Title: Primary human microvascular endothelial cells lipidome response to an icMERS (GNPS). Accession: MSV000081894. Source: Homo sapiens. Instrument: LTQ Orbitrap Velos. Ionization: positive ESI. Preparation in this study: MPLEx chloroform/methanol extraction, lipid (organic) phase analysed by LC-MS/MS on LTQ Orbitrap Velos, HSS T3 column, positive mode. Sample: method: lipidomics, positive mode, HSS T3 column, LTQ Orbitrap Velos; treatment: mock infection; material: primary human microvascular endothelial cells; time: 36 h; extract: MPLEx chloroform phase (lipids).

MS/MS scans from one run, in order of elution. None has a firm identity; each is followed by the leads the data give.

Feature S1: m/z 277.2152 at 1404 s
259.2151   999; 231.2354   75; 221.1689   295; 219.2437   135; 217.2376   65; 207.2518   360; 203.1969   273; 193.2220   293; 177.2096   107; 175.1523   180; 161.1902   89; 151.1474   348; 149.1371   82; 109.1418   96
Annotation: Ion formula C18H29O2+; adduct and structure open. A better scan would help confirm this. Some main peaks are unassigned, so the spectrum may be mixed.

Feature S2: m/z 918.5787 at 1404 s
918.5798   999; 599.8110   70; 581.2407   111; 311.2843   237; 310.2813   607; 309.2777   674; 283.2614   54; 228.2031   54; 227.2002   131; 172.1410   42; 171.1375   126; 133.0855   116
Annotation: By mass alone: 171.1375 C10H19O2+, 133.0855 C6H13O3+. Commonly read as 133.0855 (polyethylene glycol unit), though other structures fit. No confident formula. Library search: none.

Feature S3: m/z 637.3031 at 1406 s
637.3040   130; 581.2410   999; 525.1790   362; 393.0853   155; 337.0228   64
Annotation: Losses from the precursor: C4H8 to 581.2410. Ranked ion formulas (unconfirmed): C29H49O15+ 0.88. Top candidate: [M+H]+ of C29H48O15. Under C29H49O15+: peaks explained: 581.2410 C25H41O15+, 525.1790 C21H33O15+, 393.0853 C11H21O15+, 337.0228 C7H13O15+. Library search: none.

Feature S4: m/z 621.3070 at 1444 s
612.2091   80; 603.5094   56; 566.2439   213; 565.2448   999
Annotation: Losses from the precursor: C4H8 to 565.2448. Ranked ion formulas (unconfirmed): C29H49O14+ 0.10; C33H49O9S+ 0.08. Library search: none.

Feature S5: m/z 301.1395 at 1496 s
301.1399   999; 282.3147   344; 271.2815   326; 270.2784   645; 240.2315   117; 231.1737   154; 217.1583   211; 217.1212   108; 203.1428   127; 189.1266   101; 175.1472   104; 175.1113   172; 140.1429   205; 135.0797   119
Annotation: Best ion formula, uncertain: C16H22NaO4+. This spectrum alone may not be enough to confirm it.

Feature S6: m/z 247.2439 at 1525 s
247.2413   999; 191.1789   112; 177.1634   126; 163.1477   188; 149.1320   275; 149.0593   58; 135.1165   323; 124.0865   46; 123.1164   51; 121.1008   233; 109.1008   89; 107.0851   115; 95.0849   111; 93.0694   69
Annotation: No confident formula. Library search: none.

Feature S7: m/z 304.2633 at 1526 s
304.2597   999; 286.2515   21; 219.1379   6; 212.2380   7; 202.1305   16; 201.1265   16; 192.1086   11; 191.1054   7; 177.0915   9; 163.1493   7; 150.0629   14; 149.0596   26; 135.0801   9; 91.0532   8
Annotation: By mass alone: 135.0801 C9H11O+, 91.0532 C7H7+. Commonly read as 91.0532 (benzyl or tropylium), though other structures fit. No confident formula. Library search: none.

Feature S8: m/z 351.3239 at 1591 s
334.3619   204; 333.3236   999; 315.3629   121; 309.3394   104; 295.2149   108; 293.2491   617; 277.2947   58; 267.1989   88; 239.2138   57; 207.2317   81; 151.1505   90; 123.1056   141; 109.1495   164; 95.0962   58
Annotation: Ion formula C23H43O2+; adduct and structure open. A better scan would help confirm this. Some main peaks are unassigned, so the spectrum may be mixed.
